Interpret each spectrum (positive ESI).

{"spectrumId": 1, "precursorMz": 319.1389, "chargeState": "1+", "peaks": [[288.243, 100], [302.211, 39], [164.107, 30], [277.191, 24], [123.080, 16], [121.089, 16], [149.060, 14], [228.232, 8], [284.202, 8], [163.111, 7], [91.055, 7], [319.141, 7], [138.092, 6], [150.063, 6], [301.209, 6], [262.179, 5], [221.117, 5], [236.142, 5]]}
Ion formula probably C14H23O8+. Another ion of the same compound would help confirm this. Observed at 7.3 min.

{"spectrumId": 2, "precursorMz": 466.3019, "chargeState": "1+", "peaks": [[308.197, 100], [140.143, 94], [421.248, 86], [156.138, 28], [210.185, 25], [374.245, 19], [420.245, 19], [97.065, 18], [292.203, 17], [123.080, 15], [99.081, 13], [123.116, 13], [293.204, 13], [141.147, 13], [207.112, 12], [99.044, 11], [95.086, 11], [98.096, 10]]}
Small ions: 140.143 C9H18N+, 123.116 C9H15+, 98.096 C6H12N+, 95.086 C7H11+. Formula: undetermined. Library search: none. Observed at 7.3 min.

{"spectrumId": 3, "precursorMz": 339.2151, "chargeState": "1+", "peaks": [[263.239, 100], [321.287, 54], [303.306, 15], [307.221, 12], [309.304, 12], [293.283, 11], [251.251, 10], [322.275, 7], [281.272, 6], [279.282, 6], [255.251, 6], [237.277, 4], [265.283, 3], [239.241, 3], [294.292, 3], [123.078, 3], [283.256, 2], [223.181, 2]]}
Ion formula probably C19H31O5+. Some main peaks are unassigned, so the spectrum may be mixed. Observed at 7.3 min.

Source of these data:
Sample origin: Homo sapiens
MS platform: LTQ Orbitrap Velos
Run details: material: primary human airway epithelial cells; treatment: mock infection; time: 12 h; method: lipidomics LC-MS/MS positive mode, HSS T3 column, LTQ Orbitrap Velos
Project: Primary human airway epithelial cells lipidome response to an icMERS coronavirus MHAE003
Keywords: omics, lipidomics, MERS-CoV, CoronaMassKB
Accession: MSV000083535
